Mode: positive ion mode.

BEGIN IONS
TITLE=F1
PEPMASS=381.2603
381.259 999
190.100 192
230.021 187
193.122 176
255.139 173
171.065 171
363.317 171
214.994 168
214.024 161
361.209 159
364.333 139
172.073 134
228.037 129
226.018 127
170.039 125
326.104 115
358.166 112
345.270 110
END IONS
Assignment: Tentative composition C20H38NaO5+. This ion alone may not settle the call. tR 5.9 min.

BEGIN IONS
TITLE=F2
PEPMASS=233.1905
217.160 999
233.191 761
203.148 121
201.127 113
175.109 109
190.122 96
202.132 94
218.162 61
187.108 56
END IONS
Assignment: Tentative composition C16H25O+. The call may need more than this one scan. tR 6.1 min.

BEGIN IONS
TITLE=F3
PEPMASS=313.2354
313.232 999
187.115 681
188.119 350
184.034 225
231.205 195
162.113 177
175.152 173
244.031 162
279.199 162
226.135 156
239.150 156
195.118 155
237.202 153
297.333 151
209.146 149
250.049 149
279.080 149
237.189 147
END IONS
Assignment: Unassigned. tR 6.3 min.

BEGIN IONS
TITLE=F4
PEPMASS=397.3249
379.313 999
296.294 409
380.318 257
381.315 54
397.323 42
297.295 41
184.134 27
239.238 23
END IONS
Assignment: Precursor loses H2O to 379.313. Formula candidates: C23H45N2OS+ (score 0.08, explains 46%). tR 6.5 min.

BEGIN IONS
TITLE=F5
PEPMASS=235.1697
179.107 999 C11H15O2+ (C4H8 lost)
235.169 631 C15H23O2+ (precursor)
180.111 154
215.086 55
219.143 54
191.105 53
220.141 49
189.122 47
203.107 47
173.050 43
END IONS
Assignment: Tentative composition C15H23O2+. A better scan would help confirm this. (p = 0.69). tR 6.6 min.

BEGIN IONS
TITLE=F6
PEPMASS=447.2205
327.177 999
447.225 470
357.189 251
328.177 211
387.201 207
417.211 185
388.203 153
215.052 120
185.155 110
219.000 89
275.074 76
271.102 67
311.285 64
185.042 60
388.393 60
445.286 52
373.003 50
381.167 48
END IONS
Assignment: Precursor loses CH2O to 417.211, C2H4O2 to 387.201. tR 6.8 min.

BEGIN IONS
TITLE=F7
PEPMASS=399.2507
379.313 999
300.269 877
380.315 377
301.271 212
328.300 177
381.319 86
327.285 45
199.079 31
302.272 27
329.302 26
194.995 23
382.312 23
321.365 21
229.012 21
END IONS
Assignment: Tentative composition C18H40O7P+. A better scan would help confirm this. tR 6.9 min.

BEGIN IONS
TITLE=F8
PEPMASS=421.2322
321.144 999 C12H27NaO6P+
221.054 584 C6H15NaO5P+
421.234 469 C18H39NaO7P+ (precursor)
203.046 205
277.122 101
325.279 97
241.175 94
322.152 77
378.201 71
275.167 57
200.113 56
321.182 52 C15H30O5P+
233.186 50
365.222 46
223.053 45
222.056 43
292.072 41
233.150 40
END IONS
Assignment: [M+Na]+ of C18H39O7P; a weak lead is Tri(butoxyethyl)phosphate, CCCCOCCOP(=O)(OCCOCCCC)OCCOCCCC or something close to it. (p = 0.67). tR 6.9 min.
Ranked candidates for C18H39O7P [M+Na]+: Tri(butoxyethyl)phosphate, CCCCOCCOP(=O)(OCCOCCCC)OCCOCCCC, p=0.75 | none of these, p=0.25

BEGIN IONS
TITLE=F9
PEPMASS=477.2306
327.178 999 C15H28NaO6+
417.212 644 C20H33O9+ (H5NaO2 lost)
477.236 269 C20H38NaO11+ (precursor)
387.195 216
215.056 171 C9H11O6+
357.188 121 C16H30NaO7+
328.181 117
447.218 106 C19H36NaO10+ (CH2O lost)
253.141 83 C12H22NaO4+
363.219 77
366.121 74
267.165 71
267.228 68 C15H32NaO2+
275.074 67 C9H16NaO8+
245.119 66
283.155 65
232.958 65
456.203 62
END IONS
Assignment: Tentative composition C20H38NaO11+. (p = 0.59). tR 6.9 min.

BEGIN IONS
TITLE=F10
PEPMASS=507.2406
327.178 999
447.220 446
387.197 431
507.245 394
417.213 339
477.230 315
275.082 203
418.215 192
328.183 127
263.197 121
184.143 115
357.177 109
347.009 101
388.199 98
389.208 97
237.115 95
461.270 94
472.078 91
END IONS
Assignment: Precursor loses CH2O to 477.230, C2H4O2 to 447.220, C6H12O6 to 327.178. tR 6.9 min.

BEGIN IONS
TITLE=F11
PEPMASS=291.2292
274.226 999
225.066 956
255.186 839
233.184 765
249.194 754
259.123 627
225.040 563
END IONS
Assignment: Tentative composition C17H32NaO2+. This ion alone may not settle the call. tR 6.9 min.

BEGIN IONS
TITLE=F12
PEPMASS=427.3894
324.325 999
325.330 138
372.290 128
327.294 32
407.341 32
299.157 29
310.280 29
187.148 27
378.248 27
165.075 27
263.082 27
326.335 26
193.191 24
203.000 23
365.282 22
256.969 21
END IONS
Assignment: Formula candidates: C25H51N2O3+ (score 0.13, explains 27%). tR 7.2 min.

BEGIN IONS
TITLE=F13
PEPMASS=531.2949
177.128 999 C12H17O+
207.103 516
208.104 148
178.133 147
529.346 98
263.163 89 C16H23O3+
219.140 68
331.301 56 C23H39O+
189.097 39
278.221 35
348.247 34
279.238 31
185.036 30
421.305 29
313.313 28
221.141 27
309.145 27
204.113 26
END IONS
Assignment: The ion is C30H43O8+. A better scan would help confirm this. (p = 0.92). tR 7.5 min.

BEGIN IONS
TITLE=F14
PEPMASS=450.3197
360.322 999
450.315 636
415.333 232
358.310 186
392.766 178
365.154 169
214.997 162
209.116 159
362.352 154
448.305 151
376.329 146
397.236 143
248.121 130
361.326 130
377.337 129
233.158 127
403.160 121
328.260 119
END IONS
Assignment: Formula candidates: C26H44NO5+ (score 0.25, explains 35%). tR 7.7 min.

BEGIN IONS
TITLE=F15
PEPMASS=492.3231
363.171 999 C20H28O4P+
307.109 657 C16H20O4P+
251.046 240 C12H12O4P+
364.173 196
308.110 66
252.047 42
365.173 29
419.234 23
END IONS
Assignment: [M+NH4]+ of C28H43O4P; best candidate, uncertain: bis(2,4-ditert-butylphenyl) hydrogen phosphate, CC(C)(C)c1ccc(OP(=O)(O)Oc2ccc(C(C)(C)C)cc2C(C)(C)C)c(C(C)(C)C)c1. (p = 0.63). tR 7.9 min.
Ranked candidates for C28H43O4P [M+NH4]+: bis(2,4-ditert-butylphenyl) hydrogen phosphate, CC(C)(C)c1ccc(OP(=O)(O)Oc2ccc(C(C)(C)C)cc2C(C)(C)C)c(C(C)(C)C)c1, p=0.63 | bis(2,6-ditert-butylphenyl) hydrogen phosphate, CC(C)(C)c1cccc(C(C)(C)C)c1OP(=O)(O)Oc1c(C(C)(C)C)cccc1C(C)(C)C, p=0.04 | bis(3,5-ditert-butylphenyl) hydrogen phosphate, CC(C)(C)c1cc(OP(=O)(O)Oc2cc(C(C)(C)C)cc(C(C)(C)C)c2)cc(C(C)(C)C)c1, p=0.03 | none of these, p=0.30

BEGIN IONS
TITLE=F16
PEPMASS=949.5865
363.169 999 C13H33O7P2+
419.232 659 C17H41O7P2+
475.296 353
307.103 224
476.298 224
420.239 199
364.177 175
365.174 167
475.338 149
421.251 134
251.047 119 C12H12O4P+
391.307 96
213.011 86
329.247 83 C22H33O2+
473.276 82
592.535 82
684.627 79
414.270 74
END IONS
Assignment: [2M+H]+ of C28H43O4P; best candidate, uncertain: bis(2,4-ditert-butylphenyl) hydrogen phosphate, CC(C)(C)c1ccc(OP(=O)(O)Oc2ccc(C(C)(C)C)cc2C(C)(C)C)c(C(C)(C)C)c1. This ion alone may not settle the call. (p = 0.52). tR 7.9 min.

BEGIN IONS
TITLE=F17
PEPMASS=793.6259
250.179 999 C13H25NNaO2+
266.171 304
236.163 265 C12H23NNaO2+
251.183 167
221.176 119 C14H23NO+•
248.161 85 C13H23NNaO2+
362.297 79
267.178 76
408.309 74
220.169 62 C14H22NO+
207.154 60
178.119 58
407.298 54
363.311 52 C20H43O5+
409.305 47
222.182 46
237.174 46
406.296 42 C24H40NO4+
END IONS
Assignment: Tentative composition C44H86N2NaO8+. (p = 0.50). tR 8.4 min.

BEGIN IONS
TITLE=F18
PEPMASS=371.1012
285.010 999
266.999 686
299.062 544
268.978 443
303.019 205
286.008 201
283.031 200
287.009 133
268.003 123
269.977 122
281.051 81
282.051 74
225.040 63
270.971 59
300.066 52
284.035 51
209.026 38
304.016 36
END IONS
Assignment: Reads as siloxane background ion. (p = 0.95). tR 8.5 min.

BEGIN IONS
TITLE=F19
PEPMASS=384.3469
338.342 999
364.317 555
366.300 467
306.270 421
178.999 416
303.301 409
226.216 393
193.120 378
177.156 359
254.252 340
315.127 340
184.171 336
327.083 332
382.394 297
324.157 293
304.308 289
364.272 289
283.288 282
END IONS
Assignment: The ion is C23H46NO3+. tR 8.6 min.

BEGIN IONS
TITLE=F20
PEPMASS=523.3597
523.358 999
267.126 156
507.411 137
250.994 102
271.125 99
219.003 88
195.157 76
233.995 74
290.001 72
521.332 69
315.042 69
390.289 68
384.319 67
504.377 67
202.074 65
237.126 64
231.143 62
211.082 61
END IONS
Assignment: Tentative composition C28H52NaO7+. This ion alone may not settle the call. tR 8.7 min.

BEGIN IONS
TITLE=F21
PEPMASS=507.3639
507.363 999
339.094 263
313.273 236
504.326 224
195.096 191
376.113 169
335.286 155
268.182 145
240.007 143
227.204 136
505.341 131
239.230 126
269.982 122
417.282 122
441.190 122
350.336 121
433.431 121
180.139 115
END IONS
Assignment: Tentative composition C28H52NaO6+. This ion alone may not settle the call. Some main peaks are unassigned, so the spectrum may be mixed. tR 9.2 min.

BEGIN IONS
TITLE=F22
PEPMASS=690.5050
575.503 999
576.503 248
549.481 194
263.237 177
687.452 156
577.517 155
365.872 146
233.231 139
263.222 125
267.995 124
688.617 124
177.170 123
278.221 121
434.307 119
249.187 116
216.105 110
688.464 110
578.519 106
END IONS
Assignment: The ion is C37H73NO8P+. tR 9.7 min.

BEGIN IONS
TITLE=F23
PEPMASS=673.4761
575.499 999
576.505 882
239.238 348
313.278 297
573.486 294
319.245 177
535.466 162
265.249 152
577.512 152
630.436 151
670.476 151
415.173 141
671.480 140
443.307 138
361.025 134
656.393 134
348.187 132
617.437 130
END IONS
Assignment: The ion is C37H70O8P+. A better scan would help confirm this. tR 9.7 min.

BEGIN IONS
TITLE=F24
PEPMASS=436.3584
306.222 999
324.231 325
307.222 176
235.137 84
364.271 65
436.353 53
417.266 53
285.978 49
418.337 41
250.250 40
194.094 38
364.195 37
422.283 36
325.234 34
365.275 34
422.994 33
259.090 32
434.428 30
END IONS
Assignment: Formula candidates: C30H46NO+ (score 0.17, explains 29%). tR 10.3 min.

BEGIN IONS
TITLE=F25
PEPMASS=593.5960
310.310 999 C20H40NO+
311.311 283
327.337 191 C20H43N2O+
309.324 124
186.152 45
299.059 42
283.049 41
461.385 40
281.046 39
287.005 39
299.301 39
261.131 38
312.312 35
207.083 35
297.082 35
475.354 34
241.219 34
444.426 31
END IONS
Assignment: [M+H]+ of C38H76N2O2; a weak lead is CCCCCCCCCCCCCCCCCC(=O)NCCNC(=O)CCCCCCCCCCCCCCCCC or something close to it. A better scan would help confirm this. (p = 0.65). tR 10.4 min.
Ranked candidates for C38H76N2O2 [M+H]+: CCCCCCCCCCCCCCCCCC(=O)NCCNC(=O)CCCCCCCCCCCCCCCCC, p=0.65 | none of these, p=0.35

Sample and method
Instrument: maXis
Run details: run type: blank; method: C18 reversed phase, ESI, maXis Q-TOF
Study: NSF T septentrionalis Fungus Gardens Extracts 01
